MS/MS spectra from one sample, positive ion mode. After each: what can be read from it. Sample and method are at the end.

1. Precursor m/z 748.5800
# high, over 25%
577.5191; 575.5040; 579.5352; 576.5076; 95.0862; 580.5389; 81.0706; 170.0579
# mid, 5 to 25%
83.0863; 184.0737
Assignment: Fragments with one fitting formula: 95.0862 C7H11+, 83.0863 C6H11+, 81.0706 C6H9+. It comes off at 16.1 min.

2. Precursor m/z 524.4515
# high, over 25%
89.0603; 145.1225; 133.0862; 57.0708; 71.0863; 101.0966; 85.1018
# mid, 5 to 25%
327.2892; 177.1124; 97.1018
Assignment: Tentatively CCCCCCCCCCCCOCCOCCOCCOCCOCCOCCOCCCC or a related isomer (C28H58O7, [M+NH4]+). Estimated probability 0.67. It comes off at 19.3 min.
Peak assignments: 57.0708 C4H9+; 71.0863 C5H11+; 85.1018 C6H13+; 97.1018 C7H13+; 101.0966 C6H13O+; 145.1225 C8H17O2+
Candidates for C28H58O7 [M+NH4]+, with the chance of each: CCCCCCCCCCCCOCCOCCOCCOCCOCCOCCOCCCC 67%; something else 33%

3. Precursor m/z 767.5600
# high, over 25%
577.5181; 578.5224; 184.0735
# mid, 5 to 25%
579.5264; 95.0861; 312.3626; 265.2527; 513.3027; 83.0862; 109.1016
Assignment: Fragments with one fitting formula: 109.1016 C8H13+, 95.0861 C7H11+, 83.0862 C6H11+. It comes off at 15.7 min.

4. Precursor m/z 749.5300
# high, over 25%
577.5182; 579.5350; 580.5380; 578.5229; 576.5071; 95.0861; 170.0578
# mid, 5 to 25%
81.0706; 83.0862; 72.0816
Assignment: Ion formula probably C40H78O10P+. Estimated probability 0.65. It comes off at 16.8 min.
Peak assignments: 81.0706 C6H9+; 83.0862 C6H11+; 95.0861 C7H11+; 170.0578 C8H10O4+•; 579.5350 C37H71O4+

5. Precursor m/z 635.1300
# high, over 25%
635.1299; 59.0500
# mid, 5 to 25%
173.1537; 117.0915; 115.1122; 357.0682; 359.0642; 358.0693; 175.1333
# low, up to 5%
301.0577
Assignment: Candidate ion formulas, none certain: C21H31O22+ (score 0.80, explains 90%). If right, neutral C21H30O22, [M+H]+. Under C21H31O22+: fragments: 359.0642 C14H15O11+, 357.0682 C11H17O13+, 301.0577 C12H13O9+, 175.1333 C9H19O3+, 173.1537 C10H21O2+, 117.0915 C6H13O2+, 115.1122 C7H15O+, 59.0500 C3H7O+. It comes off at 19.9 min.

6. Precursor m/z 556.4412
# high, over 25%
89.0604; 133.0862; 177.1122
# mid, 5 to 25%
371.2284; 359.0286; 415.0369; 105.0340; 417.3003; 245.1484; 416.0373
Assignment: Tentatively Octaethylene glycol monododecyl ether, CCCCCCCCCCCCOCCOCCOCCOCCOCCOCCOCCOCCO or a related isomer (C28H58O9, [M+NH4]+). Likely class: Organooxygen compounds. Estimated probability 0.55. It comes off at 19.4 min.
Peak assignments: 89.0604 C4H9O2+; 105.0340 C7H5O+; 133.0862 C6H13O3+; 177.1122 C8H17O4+; 371.2284 C16H35O9+
Candidates for C28H58O9 [M+NH4]+, with the chance of each: Octaethylene glycol monododecyl ether, CCCCCCCCCCCCOCCOCCOCCOCCOCCOCCOCCOCCO 55%; something else 45%

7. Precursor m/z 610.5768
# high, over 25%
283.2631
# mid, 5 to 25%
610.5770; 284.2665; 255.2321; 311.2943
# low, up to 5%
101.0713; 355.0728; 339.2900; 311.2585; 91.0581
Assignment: Ion formula probably C38H76NO4+. Estimated probability 0.82. It comes off at 20.1 min.
Peak assignments: 255.2321 C16H31O2+; 283.2631 C18H35O2+; 311.2943 C20H39O2+; 610.5770 precursor
Candidates for C38H76NO4 [M]+, with the chance of each: bis(2-hexadecanoyloxyethyl)-dimethylazanium, CCCCCCCCCCCCCCCC(=O)OCC[N+](C)(C)CCOC(=O)CCCCCCCCCCCCCCC 36%; something else 64%

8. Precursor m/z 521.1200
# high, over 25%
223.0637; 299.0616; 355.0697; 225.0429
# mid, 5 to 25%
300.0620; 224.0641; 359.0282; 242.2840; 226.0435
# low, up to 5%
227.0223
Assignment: Likely siloxane background ion. Estimated probability 0.95. It comes off at 20.2 min.

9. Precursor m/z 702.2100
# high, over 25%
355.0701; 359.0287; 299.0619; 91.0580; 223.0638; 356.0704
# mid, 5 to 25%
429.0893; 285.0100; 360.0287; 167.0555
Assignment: Likely siloxane background ion. Estimated probability 0.95. It comes off at 16.3 min.

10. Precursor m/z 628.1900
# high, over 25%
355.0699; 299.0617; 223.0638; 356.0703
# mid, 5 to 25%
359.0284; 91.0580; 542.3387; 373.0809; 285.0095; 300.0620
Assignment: Likely siloxane background ion. Estimated probability 0.95. It comes off at 18.5 min.

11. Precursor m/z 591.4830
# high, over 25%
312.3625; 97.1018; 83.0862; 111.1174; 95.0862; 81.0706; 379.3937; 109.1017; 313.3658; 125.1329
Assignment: C33H67O8+; most likely C33H66O8 as [M+H]+. No structure assigned. Estimated probability 0.77. It comes off at 15.7 min.
Peak assignments: 81.0706 C6H9+; 83.0862 C6H11+; 95.0862 C7H11+; 97.1018 C7H13+; 109.1017 C8H13+; 111.1174 C8H15+; 125.1329 C9H17+; 379.3937 C26H51O+

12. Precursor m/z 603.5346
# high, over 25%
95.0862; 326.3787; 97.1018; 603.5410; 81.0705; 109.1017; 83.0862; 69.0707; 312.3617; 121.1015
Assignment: Ion formula probably C39H71O4+. Estimated probability 0.75. It comes off at 16.2 min.
Peak assignments: 69.0707 C5H9+; 81.0705 C6H9+; 83.0862 C6H11+; 95.0862 C7H11+; 97.1018 C7H13+; 109.1017 C8H13+; 121.1015 C9H13+; 603.5410 precursor

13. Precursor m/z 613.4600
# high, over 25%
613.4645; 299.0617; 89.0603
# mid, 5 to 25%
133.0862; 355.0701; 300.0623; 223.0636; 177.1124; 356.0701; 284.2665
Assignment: Ion formula probably C37H66KO4+. This ion alone may not settle the call. It comes off at 19.4 min.

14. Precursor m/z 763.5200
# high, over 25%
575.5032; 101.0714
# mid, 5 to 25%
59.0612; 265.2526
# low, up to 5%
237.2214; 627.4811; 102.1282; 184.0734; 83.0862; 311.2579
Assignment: Fragments with one fitting formula: 101.0714 C4H9N2O+, 59.0612 C2H7N2+. It comes off at 20.1 min.

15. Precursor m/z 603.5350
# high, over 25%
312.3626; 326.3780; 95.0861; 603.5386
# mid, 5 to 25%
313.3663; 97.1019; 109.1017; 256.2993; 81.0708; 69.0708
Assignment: Fragments with one fitting formula: 109.1017 C8H13+, 97.1019 C7H13+, 95.0861 C7H11+, 81.0708 C6H9+, 69.0708 C5H9+. It comes off at 15.8 min.

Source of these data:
Organism: Nostoc punctiforme
MS platform: Q Exactive
Preparation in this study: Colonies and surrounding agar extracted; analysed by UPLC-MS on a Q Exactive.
Extract: colony and surrounding agar
Strain: ATCC 29133 (PCC 73102)
Genotype: wild type
Dataset: Nostoc punctiforme ATCC 29133
